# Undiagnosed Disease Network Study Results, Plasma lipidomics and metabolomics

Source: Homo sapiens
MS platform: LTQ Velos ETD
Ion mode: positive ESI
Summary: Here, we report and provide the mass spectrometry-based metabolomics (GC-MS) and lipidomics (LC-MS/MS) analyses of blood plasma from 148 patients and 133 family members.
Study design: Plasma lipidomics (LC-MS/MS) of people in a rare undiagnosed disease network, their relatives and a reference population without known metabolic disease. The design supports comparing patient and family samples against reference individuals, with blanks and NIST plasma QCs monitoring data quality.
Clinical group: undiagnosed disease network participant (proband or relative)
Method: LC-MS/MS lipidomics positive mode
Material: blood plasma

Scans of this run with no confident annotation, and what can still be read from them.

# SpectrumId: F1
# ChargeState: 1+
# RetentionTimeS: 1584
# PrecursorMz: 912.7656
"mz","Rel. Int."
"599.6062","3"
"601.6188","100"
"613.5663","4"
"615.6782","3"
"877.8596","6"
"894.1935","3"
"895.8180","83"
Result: Tentative composition C57H102NO7+. A better scan would help confirm this.

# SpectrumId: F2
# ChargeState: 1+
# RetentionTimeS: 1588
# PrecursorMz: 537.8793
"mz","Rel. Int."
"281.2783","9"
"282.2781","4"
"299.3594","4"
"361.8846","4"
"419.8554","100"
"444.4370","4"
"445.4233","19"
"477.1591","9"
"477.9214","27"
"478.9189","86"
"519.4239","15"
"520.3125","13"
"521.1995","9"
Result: Likely inorganic or metal-containing ion. Confidence 0.80.

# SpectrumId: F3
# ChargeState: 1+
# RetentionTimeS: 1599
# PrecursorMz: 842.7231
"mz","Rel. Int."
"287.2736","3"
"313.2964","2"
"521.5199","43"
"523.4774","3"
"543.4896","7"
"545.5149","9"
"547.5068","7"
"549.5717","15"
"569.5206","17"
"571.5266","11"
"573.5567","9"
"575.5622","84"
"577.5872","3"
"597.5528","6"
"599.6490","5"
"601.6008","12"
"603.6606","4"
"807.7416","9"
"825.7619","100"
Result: Tentative composition C53H96NO6+.

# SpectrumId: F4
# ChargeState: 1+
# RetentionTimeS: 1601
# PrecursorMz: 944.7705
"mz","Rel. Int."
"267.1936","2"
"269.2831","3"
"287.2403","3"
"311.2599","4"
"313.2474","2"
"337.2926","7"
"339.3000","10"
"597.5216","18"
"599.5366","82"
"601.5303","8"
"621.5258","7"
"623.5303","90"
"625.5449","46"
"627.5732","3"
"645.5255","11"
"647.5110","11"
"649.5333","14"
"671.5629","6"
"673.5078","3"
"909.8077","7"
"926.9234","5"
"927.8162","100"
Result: Tentative composition C61H102NO6+.

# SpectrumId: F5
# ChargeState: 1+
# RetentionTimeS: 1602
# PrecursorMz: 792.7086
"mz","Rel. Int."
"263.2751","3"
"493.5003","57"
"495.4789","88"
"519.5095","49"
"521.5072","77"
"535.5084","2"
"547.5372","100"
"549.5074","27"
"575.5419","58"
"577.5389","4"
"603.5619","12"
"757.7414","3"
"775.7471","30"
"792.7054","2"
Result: Tentative composition C49H94NO6+. A better scan would help confirm this.

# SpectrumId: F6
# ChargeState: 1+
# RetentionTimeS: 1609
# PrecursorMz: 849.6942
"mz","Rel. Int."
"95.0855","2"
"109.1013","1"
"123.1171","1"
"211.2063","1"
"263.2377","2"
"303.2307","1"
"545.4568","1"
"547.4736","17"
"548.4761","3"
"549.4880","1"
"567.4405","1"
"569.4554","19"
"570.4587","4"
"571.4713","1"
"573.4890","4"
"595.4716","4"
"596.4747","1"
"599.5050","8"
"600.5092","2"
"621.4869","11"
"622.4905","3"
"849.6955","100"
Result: Tentative composition C53H94NaO6+.

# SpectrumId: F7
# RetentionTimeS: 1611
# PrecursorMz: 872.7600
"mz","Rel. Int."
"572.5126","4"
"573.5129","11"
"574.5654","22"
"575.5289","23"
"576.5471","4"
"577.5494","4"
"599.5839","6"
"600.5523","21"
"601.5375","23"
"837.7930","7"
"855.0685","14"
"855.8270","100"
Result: Composition C55H100NO6+; not identified further. What was isolated is the M+2 isotope of that ion.

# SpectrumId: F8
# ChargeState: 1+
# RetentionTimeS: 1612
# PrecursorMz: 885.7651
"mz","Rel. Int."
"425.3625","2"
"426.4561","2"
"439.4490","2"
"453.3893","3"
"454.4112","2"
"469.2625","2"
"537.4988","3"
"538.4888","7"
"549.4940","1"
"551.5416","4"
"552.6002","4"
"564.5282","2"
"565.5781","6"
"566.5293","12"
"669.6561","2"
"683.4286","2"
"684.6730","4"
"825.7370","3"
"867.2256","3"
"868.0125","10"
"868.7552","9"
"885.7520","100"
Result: Tentative composition C55H101N2O6+. This ion alone may not settle the call.
